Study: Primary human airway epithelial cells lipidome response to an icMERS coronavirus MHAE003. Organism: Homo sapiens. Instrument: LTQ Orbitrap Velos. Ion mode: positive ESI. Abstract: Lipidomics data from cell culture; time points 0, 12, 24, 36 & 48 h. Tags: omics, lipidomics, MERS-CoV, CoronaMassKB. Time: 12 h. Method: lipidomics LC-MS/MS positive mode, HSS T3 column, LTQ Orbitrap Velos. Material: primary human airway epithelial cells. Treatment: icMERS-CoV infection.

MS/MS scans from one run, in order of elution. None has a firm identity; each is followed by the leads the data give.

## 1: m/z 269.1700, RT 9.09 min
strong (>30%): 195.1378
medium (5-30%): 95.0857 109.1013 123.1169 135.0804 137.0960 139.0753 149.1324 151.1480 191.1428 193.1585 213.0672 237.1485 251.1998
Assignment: Small ions: 151.1480 C11H19+, 149.1324 C11H17+, 123.1169 C9H15+, 109.1013 C8H13+, 95.0857 C7H11+. No formula scored well. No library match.

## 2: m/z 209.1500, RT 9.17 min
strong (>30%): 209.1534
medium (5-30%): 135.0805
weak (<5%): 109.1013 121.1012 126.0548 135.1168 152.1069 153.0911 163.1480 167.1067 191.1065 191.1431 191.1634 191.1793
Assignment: No formula scored well. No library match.

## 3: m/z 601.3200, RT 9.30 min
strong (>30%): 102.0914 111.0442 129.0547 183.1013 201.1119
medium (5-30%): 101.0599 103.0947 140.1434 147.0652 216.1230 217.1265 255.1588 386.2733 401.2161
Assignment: Likely (AA-BD)3 cyclic, O=C1CCCCC(=O)OCCCCOC(=O)CCCCC(=O)OCCCCOC(=O)CCCCC(=O)OCCCCO1 or a close isomer (C30H48O12, [M+H]+).
Chance of each structure for C30H48O12 [M+H]+: 0.35 (AA-BD)3 cyclic, O=C1CCCCC(=O)OCCCCOC(=O)CCCCC(=O)OCCCCOC(=O)CCCCC(=O)OCCCCO1 | 0.65 not listed
Peak formulas, by exact mass: 401.2161 C20H33O8+ | 255.1588 C14H23O4+ | 201.1119 C10H17O4+ | 183.1013 C10H15O3+ | 147.0652 C6H11O4+ | 129.0547 C6H9O3+ | 111.0442 C6H7O2+ | 101.0599 C5H9O2+

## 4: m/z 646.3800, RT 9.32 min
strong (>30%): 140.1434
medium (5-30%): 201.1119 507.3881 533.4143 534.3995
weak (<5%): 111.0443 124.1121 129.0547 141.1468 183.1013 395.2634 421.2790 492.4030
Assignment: Small ions: 140.1434 C9H18N+. Formula candidates: C32H56NO12+ 0.24. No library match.

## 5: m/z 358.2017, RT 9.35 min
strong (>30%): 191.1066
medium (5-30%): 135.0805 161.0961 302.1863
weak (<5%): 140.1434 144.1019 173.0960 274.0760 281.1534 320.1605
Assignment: [M+NH4]+ of C21H24O4, probably Bisphenol A diglycidyl ether, CC(C)(c1ccc(OCC2CO2)cc1)c1ccc(OCC2CO2)cc1. Likely class: Benzene and substituted derivatives.
Chance of each structure for C21H24O4 [M+NH4]+: 0.89 Bisphenol A diglycidyl ether, CC(C)(c1ccc(OCC2CO2)cc1)c1ccc(OCC2CO2)cc1 | 0.11 not listed
Peak formulas, by exact mass: 191.1066 C12H15O2+ from *C(C)(C)c1ccc(OCC2CO2)cc1 | 161.0961 C11H13O+ | 135.0805 C9H11O+

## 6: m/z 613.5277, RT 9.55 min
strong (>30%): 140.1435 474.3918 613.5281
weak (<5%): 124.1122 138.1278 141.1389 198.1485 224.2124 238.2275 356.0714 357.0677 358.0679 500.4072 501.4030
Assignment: Small ions: 140.1435 C9H18N+. Formula candidates: C39H69N2O3+ 0.15. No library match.

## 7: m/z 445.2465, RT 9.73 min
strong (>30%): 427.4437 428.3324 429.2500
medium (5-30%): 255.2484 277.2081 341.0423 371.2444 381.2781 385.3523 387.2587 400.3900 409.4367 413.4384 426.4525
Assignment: Reads as siloxane background ion. A better scan would help confirm this.

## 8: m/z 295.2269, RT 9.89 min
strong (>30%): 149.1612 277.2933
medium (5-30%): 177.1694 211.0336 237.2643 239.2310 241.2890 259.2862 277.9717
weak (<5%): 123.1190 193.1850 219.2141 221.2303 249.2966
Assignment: The ion is C18H31O3+. A better scan would help confirm this. Some main peaks are unassigned, so the spectrum may be mixed.

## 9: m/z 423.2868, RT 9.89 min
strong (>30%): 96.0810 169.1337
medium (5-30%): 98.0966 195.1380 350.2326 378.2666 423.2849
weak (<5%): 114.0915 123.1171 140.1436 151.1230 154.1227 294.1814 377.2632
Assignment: Mass differences fit CH3NO to 378.2666. Small ions: 98.0966 C6H12N+, 96.0810 C6H10N+. No formula scored well. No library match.

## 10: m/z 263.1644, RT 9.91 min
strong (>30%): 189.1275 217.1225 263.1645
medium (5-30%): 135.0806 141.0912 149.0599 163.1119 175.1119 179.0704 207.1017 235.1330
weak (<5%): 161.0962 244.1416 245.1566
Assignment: Ion C16H23O3+, likely [M+H]+ of C16H22O3; structure open.
Peak formulas, by exact mass: 263.1645 precursor | 235.1330 C14H19O3+ (C2H4 lost) | 217.1225 C14H17O2+ (C2H6O lost) | 207.1017 C12H15O3+ (C4H8 lost) | 189.1275 C13H17O+ (C3H6O2 lost) | 179.0704 C10H11O3+ (C6H12 lost) | 175.1119 C12H15O+ (C4H8O2 lost) | 163.1119 C11H15O+ | 149.0599 C9H9O2+ | 141.0912 C8H13O2+ | 135.0806 C9H11O+

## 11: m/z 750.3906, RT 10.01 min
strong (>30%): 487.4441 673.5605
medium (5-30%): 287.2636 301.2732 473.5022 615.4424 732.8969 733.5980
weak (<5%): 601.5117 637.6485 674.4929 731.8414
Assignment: The ion is C35H60NO16+. A better scan would help confirm this. Some main peaks are unassigned, so the spectrum may be mixed.

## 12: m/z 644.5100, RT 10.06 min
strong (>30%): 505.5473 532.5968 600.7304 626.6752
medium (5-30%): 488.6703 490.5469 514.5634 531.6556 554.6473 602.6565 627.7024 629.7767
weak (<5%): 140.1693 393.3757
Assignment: Reads as inorganic or metal-containing ion.

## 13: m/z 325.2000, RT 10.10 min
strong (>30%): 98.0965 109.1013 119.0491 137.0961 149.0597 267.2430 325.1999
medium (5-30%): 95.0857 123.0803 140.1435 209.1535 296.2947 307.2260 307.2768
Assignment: Best ion formula, uncertain: C18H29O5+. The call may need more than this one scan.
Peak formulas, by exact mass: 325.1999 precursor | 209.1535 C13H21O2+ | 149.0597 C9H9O2+ | 137.0961 C9H13O+ | 123.0803 C8H11O+ | 119.0491 C8H7O+ | 109.1013 C8H13+ | 95.0857 C7H11+

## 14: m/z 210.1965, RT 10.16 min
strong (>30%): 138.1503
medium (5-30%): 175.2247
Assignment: The ion is C12H24N3+. A better scan would help confirm this. Some main peaks are unassigned, so the spectrum may be mixed.

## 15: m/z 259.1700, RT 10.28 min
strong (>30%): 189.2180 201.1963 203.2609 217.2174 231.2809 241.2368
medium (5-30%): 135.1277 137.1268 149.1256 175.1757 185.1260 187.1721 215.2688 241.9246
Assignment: Best ion formula, uncertain: C17H23O2+. A better scan would help confirm this. Some main peaks are unassigned, so the spectrum may be mixed.

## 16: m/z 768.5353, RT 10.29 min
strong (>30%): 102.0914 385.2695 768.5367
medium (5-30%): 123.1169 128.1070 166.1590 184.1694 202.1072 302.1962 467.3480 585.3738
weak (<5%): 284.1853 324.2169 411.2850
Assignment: Small ions: 166.1590 C11H20N+, 123.1169 C9H15+. No formula scored well. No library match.

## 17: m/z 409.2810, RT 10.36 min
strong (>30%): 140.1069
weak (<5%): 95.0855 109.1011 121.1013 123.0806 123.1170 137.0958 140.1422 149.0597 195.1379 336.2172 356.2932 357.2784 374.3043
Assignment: Best ion formula, uncertain: C21H37N4O4+. Another ion of the same compound would help confirm this.
Peak formulas, by exact mass: 336.2172 C19H30NO4+ (C2H7N3 lost) | 149.0597 C9H9O2+ | 140.1069 C8H14NO+

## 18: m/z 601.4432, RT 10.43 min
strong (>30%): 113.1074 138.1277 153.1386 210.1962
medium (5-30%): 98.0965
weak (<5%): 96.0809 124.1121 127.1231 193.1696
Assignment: Small ions: 153.1386 C9H17N2+, 138.1277 C9H16N+, 113.1074 C6H13N2+, 98.0965 C6H12N+. No formula scored well. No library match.

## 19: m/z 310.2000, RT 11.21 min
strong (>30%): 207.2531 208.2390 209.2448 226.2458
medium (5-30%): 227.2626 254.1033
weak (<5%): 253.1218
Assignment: Best ion formula, uncertain: C17H28NO4+.

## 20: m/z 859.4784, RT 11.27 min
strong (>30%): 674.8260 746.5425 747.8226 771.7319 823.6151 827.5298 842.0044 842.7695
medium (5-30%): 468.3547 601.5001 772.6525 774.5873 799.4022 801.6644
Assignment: Best ion formula, uncertain: C42H71N2O16+. Another ion of the same compound would help confirm this. Some main peaks are unassigned, so the spectrum may be mixed.

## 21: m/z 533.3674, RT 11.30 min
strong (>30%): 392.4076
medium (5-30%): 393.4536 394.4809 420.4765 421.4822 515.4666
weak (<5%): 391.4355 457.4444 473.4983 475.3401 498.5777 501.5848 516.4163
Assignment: Best ion formula, uncertain: C29H49N4O5+. A better scan would help confirm this. Some main peaks are unassigned, so the spectrum may be mixed.

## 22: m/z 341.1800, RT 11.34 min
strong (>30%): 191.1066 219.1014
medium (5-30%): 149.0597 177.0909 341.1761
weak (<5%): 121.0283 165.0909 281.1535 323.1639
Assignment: Formula candidates: C15H25N4O5+ 0.08. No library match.

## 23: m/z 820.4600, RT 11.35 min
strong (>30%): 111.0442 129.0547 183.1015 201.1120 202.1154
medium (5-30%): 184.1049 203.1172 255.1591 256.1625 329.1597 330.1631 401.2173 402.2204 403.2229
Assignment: Best ion formula, uncertain: C40H68NO16+. The selected precursor is its M+2 isotope peak.

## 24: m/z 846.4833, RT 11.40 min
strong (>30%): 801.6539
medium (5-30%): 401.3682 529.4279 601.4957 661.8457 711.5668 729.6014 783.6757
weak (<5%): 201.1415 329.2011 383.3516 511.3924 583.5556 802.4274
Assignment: Best ion formula, uncertain: C42H72NO16+. A better scan would help confirm this. Some main peaks are unassigned, so the spectrum may be mixed.

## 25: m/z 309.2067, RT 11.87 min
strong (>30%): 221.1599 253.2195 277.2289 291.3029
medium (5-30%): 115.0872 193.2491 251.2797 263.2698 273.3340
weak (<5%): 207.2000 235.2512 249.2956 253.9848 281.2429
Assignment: The ion is C18H29O4+. A better scan would help confirm this. Some main peaks are unassigned, so the spectrum may be mixed.

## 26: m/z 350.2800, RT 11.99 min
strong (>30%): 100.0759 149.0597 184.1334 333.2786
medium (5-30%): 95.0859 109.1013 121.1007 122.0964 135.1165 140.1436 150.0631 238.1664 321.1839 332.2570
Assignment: Small ions: 140.1436 C9H18N+, 135.1165 C10H15+, 122.0964 C8H12N+, 121.1007 C9H13+, 109.1013 C8H13+, 95.0859 C7H11+. No formula scored well. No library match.

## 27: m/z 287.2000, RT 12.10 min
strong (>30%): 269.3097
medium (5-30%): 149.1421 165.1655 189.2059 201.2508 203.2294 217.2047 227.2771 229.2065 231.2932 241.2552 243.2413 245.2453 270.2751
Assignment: The ion is C19H27O2+. A better scan would help confirm this. Some main peaks are unassigned, so the spectrum may be mixed.

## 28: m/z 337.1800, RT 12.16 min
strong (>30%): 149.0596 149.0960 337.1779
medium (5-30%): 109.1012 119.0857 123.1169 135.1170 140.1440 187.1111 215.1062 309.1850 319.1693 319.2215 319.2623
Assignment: Mass differences fit H2O to 319.1693, CO to 309.1850. Small ions: 140.1440 C9H18N+, 135.1170 C10H15+, 123.1169 C9H15+, 119.0857 C9H11+, 109.1012 C8H13+. No formula scored well. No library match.

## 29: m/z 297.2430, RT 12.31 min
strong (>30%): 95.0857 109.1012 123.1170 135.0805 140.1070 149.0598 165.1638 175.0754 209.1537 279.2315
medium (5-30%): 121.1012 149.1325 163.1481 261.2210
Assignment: Ion C18H33O3+, likely [M+H]+ of C18H32O3; structure open.
Peak formulas, by exact mass: 279.2315 C18H31O2+ (H2O lost) | 261.2210 C18H29O+ (2 H2O lost) | 209.1537 C13H21O2+ (C5H12O lost) | 165.1638 C12H21+ | 163.1481 C12H19+ | 149.1325 C11H17+ | 135.0805 C9H11O+ | 123.1170 C9H15+ | 121.1012 C9H13+ | 109.1012 C8H13+ | 95.0857 C7H11+
